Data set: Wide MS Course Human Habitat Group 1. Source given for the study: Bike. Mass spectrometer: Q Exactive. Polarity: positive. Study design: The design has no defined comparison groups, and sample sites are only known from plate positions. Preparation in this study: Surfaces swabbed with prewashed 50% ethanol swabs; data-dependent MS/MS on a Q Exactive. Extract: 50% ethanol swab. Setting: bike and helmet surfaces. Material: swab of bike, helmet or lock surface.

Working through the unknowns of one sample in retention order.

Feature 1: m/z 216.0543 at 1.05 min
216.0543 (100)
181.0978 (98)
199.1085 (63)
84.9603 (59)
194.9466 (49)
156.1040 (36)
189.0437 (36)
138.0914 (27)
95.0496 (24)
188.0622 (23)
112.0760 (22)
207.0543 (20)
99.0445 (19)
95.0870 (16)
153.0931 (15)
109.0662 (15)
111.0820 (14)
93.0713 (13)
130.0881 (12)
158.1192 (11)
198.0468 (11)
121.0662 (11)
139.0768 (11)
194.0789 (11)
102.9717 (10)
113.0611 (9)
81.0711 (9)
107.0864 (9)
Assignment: Losses from the precursor: HCN to 189.0437. Small ions: 112.0760 C6H10NO+, 99.0445 C5H7O2+, 95.0496 C6H7O+.

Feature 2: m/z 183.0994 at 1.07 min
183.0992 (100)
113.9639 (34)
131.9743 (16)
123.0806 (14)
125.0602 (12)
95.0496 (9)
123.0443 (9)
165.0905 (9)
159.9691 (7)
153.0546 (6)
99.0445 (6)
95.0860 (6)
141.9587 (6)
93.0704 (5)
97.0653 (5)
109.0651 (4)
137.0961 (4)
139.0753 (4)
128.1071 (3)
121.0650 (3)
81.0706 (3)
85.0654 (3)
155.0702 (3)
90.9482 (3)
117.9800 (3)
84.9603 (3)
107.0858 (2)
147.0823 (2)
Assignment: Small ions: 125.0602 C7H9O2+, 123.0443 C7H7O2+, 109.0651 C7H9O+, 85.0654 C5H9O+.

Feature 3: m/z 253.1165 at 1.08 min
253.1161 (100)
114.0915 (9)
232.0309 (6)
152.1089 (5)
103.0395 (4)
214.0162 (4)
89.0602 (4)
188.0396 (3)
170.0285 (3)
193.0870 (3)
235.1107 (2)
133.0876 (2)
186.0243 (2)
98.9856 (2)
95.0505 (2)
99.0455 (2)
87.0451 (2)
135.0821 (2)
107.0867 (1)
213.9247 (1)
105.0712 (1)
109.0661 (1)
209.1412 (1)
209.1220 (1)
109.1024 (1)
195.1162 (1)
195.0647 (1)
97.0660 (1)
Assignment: Small ions: 114.0915 C6H12NO+, 103.0395 C4H7O3+, 89.0602 C4H9O2+. Possible markers: 89.0602 (polyethylene glycol unit).

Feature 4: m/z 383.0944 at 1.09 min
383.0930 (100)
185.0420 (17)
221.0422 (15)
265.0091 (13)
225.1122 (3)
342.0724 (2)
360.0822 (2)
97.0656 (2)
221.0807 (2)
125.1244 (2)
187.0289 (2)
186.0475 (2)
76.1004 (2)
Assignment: Losses from the precursor: C6H10O5 to 221.0422. Small ions: 97.0656 C6H9O+.

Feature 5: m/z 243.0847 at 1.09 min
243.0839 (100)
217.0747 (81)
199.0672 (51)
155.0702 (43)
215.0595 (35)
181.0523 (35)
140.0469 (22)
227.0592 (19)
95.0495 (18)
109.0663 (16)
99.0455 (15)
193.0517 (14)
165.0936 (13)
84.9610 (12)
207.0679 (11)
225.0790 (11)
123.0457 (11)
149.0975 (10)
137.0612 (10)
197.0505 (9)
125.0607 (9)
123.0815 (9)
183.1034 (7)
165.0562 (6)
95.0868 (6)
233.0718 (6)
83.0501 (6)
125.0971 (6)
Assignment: Small ions: 95.0495 C6H7O+.

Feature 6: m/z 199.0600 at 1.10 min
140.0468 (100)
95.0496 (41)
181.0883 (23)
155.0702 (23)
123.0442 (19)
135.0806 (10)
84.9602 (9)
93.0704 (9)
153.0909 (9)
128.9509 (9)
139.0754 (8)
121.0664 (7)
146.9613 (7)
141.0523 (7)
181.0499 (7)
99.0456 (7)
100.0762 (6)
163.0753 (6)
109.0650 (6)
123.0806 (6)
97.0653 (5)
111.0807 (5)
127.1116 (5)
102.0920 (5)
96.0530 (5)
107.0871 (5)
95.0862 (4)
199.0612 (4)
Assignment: [M+H]+ of C9H10O5; a weak lead is Syringic acid, COc1cc(C(=O)O)cc(OC)c1O or something close to it. Likely class: Benzene and substituted derivatives. Confidence 0.53.
Candidates for C9H10O5 [M+H]+, with the chance of each: Syringic acid, COc1cc(C(=O)O)cc(OC)c1O (21%); 3-Hydroxy-4,5-dimethoxybenzoic acid, COc1cc(C(=O)O)cc(O)c1OC (11%); other (68%)

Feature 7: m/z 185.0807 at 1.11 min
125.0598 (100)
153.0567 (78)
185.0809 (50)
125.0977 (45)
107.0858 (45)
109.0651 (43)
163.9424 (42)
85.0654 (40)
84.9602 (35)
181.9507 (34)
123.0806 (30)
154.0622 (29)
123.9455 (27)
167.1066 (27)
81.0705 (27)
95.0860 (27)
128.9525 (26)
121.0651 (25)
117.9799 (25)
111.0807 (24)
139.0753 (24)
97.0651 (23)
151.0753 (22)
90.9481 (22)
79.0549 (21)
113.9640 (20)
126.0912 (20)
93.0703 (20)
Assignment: Composition C9H13O4+; not identified further.

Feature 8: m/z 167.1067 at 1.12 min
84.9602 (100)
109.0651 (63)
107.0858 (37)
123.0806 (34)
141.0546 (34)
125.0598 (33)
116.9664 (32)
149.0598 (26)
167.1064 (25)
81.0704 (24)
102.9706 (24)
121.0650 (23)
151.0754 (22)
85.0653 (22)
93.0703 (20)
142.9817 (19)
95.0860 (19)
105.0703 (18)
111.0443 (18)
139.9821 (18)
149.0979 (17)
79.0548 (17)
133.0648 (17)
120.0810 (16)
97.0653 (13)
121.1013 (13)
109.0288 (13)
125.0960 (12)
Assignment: Losses from the precursor: C3H6 to 125.0598, C2H6O to 121.0650, C4H8 to 111.0443, C2H4O2 to 107.0858. Small ions: 123.0806 C8H11O+, 121.0650 C8H9O+, 109.0651 C7H9O+, 107.0858 C8H11+, 81.0704 C6H9+.

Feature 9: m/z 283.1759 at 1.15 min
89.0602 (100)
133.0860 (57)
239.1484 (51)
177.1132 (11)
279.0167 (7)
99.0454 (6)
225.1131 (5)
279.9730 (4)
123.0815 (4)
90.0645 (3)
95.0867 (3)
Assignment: [M+H]+ of C12H26O7; best candidate, uncertain: Hexaethylene glycol, OCCOCCOCCOCCOCCOCCO. Likely class: Organooxygen compounds. Confidence 0.66.
Candidates for C12H26O7 [M+H]+, with the chance of each: Hexaethylene glycol, OCCOCCOCCOCCOCCOCCO (66%); other (34%)

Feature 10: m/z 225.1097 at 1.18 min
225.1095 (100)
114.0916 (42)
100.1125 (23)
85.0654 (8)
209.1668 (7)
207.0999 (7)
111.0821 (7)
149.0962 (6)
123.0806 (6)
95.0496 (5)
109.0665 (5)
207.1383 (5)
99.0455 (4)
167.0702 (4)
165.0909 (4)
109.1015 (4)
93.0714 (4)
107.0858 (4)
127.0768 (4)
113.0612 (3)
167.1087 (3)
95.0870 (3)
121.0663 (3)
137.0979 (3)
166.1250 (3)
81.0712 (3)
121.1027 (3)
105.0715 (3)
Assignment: Tentative composition C10H18NaO4+. A better scan would help confirm this.

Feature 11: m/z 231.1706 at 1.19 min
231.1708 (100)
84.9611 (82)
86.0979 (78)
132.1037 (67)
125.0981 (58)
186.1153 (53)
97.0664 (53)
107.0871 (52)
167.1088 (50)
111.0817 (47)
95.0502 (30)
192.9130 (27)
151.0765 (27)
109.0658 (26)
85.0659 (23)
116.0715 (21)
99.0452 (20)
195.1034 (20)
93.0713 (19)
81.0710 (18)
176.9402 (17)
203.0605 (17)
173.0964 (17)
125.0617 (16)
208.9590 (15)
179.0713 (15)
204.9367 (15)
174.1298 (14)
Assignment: Composition C11H23N2O3+; not identified further. A better scan would help confirm this.

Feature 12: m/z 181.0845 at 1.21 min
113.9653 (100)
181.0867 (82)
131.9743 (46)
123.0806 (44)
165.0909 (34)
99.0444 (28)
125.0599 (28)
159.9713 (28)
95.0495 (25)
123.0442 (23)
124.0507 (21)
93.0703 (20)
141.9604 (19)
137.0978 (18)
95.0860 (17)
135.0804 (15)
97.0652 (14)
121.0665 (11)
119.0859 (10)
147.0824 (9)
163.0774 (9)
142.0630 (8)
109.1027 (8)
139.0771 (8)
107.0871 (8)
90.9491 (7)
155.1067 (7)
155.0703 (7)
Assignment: Losses from the precursor: CH2O2 to 135.0804. Small ions: 125.0599 C7H9O2+, 123.0806 C8H11O+, 123.0442 C7H7O2+, 99.0444 C5H7O2+, 95.0495 C6H7O+.

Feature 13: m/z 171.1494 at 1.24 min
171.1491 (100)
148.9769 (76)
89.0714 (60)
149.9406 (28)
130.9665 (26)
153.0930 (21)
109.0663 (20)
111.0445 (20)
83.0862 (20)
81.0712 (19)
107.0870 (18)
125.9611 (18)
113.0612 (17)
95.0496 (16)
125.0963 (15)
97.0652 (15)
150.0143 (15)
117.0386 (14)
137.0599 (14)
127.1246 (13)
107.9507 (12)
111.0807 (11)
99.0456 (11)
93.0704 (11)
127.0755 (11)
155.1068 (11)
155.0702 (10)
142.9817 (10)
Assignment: Fragments: 125.0963 C8H13O+, 111.0807 C7H11O+, 97.0652 C6H9O+, 93.0704 C7H9+, 89.0714 C3H9N2O+, 83.0862 C6H11+. Tentative composition C9H19N2O+. Some main peaks are unassigned, so the spectrum may be mixed.

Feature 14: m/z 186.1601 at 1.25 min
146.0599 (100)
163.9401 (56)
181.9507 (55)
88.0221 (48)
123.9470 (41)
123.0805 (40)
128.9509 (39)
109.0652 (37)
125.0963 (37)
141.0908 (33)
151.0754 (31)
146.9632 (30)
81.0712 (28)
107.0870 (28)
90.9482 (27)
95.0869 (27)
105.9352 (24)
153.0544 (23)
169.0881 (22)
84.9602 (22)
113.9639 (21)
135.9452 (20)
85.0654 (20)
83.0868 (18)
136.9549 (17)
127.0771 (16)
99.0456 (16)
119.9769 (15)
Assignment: Small ions: 125.0963 C8H13O+, 85.0654 C5H9O+.

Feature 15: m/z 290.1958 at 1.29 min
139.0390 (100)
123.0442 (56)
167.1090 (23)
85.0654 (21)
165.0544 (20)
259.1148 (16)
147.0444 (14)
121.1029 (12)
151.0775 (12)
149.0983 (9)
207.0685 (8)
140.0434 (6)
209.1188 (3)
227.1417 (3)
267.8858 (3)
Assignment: Tentative composition C14H28NO5+. This spectrum alone may not be enough to confirm it. Confidence 0.60.

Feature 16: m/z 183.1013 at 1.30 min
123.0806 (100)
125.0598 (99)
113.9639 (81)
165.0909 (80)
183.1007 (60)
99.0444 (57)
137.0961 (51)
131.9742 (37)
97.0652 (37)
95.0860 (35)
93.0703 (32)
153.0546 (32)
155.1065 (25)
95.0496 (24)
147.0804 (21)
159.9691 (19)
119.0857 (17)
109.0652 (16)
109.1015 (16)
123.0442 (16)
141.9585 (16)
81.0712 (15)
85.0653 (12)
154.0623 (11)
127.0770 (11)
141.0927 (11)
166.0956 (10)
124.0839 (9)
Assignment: Peaks explained: 165.0909 C10H13O2+, 125.0598 C7H9O2+, 123.0806 C8H11O+, 99.0444 C5H7O2+. C10H15O3+; most likely C10H14O3 as [M+H]+. No structure assigned. Confidence 0.83.

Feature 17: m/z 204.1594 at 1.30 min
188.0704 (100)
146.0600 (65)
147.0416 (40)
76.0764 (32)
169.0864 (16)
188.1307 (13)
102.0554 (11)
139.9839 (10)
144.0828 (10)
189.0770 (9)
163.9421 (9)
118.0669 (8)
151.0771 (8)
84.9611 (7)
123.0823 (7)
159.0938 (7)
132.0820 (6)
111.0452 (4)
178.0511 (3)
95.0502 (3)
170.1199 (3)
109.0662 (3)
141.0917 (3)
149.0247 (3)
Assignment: Tentative composition C10H22NO3+. A better scan would help confirm this. Some main peaks are unassigned, so the spectrum may be mixed.

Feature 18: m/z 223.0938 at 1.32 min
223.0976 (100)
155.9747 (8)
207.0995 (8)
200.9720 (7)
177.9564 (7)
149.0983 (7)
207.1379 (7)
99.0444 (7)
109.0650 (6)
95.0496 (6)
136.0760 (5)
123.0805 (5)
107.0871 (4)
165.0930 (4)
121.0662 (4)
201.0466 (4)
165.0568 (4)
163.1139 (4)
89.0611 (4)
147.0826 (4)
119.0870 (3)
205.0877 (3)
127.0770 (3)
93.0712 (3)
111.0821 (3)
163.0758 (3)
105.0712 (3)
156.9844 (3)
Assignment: Small ions: 109.0650 C7H9O+, 99.0444 C5H7O2+, 95.0496 C6H7O+.

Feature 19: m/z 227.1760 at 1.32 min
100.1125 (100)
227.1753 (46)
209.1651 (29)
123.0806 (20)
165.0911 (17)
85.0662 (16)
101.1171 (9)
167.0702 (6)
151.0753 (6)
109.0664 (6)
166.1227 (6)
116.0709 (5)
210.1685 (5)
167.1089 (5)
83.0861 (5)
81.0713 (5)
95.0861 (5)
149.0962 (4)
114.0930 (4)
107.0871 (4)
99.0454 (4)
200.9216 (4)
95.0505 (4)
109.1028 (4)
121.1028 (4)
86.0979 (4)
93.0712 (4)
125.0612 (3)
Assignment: C12H23N2O2+; most likely C12H22N2O2 as [M+H]+. No structure assigned. A better scan would help confirm this. Confidence 0.73.
Candidates for C12H22N2O2 [M+H]+, with the chance of each: 1,8-diazacyclotetradecane-2,7-dione, O=C1CCCCC(=O)NCCCCCCN1 (31%); other (69%)
